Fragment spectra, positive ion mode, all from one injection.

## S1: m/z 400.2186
70.065 100 C4H8N+
72.081 17 C4H10N+
75.056 11 C2H7N2O+
84.045 7 C4H6NO+
84.081 14 C5H10N+
86.097 17 C5H12N+
102.055 5 C4H8NO2+
110.072 27 C5H8N3+
115.087 6 C5H11N2O+
116.071 13 C5H10NO2+
120.081 5 C8H10N+
127.087 29 C6H11N2O+
129.065 5 C5H9N2O2+
129.102 18 C6H13N2O+
155.082 20 C7H11N2O2+
159.066 13
162.103 6 C9H12N3+
166.061 8 C7H8N3O2+
169.061 13 C7H9N2O3+
173.092 7 C7H13N2O3+
186.088 29 C7H12N3O3+
187.060 7 C8H11O5+
187.108 20 C8H15N2O3+
215.139 7 C10H19N2O3+
235.119 17 C11H15N4O2+
244.129 29 C10H18N3O4+
285.156 6 C12H21N4O4+
303.146 6 C15H19N4O3+ (loss of C2H11NO3)
Annotation: Likely formula C17H29N5O6 ([M+H]+, ion C17H30N5O6+). Estimated probability 0.83. RT 1.7 min.
Chance of each structure for C17H29N5O6 [M+H]+: CC(NC(=O)C1CCCN1C(=O)CNC(=O)C(NC(=O)CN)C(C)C)C(=O)O (in silico): 15%; other: 85%

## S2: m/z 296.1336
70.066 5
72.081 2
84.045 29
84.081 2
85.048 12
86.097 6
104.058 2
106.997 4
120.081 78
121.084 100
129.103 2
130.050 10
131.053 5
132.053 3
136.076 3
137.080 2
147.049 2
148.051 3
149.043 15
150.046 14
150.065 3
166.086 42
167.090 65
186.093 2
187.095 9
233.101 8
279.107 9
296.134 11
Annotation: Losses from the precursor: C5H7NO3 to 167.090. Small ions: 130.050 C5H8NO3+, 86.097 C5H12N+, 84.045 C4H6NO+. Commonly read as 84.045 (glutamate or glutamine fragment), though other structures fit. RT 3.5 min.

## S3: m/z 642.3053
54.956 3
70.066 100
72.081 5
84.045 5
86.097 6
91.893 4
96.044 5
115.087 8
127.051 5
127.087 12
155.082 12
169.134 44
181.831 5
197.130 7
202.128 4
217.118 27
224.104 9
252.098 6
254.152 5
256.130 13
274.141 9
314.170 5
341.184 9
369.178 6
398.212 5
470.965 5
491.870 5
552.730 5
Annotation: Small ions: 169.134 C9H17N2O+, 127.087 C6H11N2O+, 115.087 C5H11N2O+, 86.097 C5H12N+, 72.081 C4H10N+, 70.066 C4H8N+. Commonly read as 70.066 (proline immonium), though other structures fit. RT 3.6 min.

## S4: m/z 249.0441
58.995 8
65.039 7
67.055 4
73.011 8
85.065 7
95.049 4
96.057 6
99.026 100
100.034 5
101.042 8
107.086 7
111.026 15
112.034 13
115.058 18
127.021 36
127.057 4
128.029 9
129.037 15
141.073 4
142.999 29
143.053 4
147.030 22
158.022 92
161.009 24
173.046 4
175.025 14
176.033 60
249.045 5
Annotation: Candidate ion formulas, none certain: C10H9N4O2S+ (score 0.75, explains 86%). If right, neutral C10H8N4O2S, [M+H]+. If C10H9N4O2S+: fragments: 127.021 C6H7OS+, 111.026 C6H7S+, 95.049 C6H7O+, 73.011 C3H5S+, 65.039 C5H5+, 58.995 C2H3S+. RT 10.0 min.

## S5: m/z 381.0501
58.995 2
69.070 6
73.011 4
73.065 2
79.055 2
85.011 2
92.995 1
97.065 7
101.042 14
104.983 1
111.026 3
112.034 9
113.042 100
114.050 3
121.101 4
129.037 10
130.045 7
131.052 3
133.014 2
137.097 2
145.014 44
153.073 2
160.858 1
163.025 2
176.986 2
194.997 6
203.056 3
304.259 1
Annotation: Candidate ion formulas, none certain: C14H13N4O7S+ (score 0.48, explains 100%). Small ions: 97.065 C6H9O+, 69.070 C5H9+. RT 11.4 min.

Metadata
Source given for the study: 818|Bacteroides thetaiotaomicron
MS platform: Q Exactive
Method: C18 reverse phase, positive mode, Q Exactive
Extract: C18 SPE, methanol-water (1:1)
Medium: PSB
Treatment: Onions extract
Time: 72 h
Project: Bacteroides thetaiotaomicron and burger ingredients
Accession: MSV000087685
